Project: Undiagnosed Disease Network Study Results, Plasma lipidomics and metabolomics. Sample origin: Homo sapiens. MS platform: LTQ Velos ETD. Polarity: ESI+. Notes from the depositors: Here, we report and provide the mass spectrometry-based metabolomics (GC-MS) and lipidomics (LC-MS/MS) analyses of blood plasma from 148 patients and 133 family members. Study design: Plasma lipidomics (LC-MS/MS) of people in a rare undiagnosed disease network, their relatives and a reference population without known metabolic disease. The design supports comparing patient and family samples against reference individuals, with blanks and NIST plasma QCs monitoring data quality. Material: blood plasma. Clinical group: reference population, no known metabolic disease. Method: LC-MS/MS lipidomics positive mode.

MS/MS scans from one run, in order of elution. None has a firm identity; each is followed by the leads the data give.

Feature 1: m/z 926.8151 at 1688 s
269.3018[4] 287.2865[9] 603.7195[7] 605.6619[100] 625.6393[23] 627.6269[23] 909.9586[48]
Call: Best ion formula, uncertain: C59H108NO6+. A better scan would help confirm this.

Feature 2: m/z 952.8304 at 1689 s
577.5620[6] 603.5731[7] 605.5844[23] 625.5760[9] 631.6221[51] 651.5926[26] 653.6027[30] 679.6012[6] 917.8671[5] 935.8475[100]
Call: Ion formula C61H110NO6+; adduct and structure open. A better scan would help confirm this.

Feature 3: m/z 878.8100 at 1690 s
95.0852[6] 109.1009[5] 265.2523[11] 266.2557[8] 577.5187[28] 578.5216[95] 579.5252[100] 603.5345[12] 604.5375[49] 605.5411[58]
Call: Best ion formula, uncertain: C55H106NO6+. The selected precursor is its M+2 isotope peak.

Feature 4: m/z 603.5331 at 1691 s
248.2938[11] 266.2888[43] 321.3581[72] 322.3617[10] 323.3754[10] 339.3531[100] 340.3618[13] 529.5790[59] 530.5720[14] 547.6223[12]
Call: Ion formula C39H71O4+; adduct and structure open. A better scan would help confirm this.

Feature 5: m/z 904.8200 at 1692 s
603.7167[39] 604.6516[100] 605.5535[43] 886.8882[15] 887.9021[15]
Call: Best ion formula, uncertain: C57H108NO6+. The selected precursor is its M+2 isotope peak.

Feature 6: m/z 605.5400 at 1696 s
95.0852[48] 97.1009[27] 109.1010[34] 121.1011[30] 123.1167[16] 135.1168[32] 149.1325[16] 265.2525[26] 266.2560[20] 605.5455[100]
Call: Best ion formula, uncertain: C39H71O4+. The selected precursor is its M+2 isotope peak.

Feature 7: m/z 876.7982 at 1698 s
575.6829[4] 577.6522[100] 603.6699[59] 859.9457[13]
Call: Best ion formula, uncertain: C55H106NO6+.

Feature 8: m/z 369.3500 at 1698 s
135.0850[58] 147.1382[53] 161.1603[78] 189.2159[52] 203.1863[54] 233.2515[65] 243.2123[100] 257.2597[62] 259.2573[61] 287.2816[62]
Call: Best ion formula, uncertain: C27H45+. A better scan would help confirm this. Much of the strong signal is not assigned to this ion.
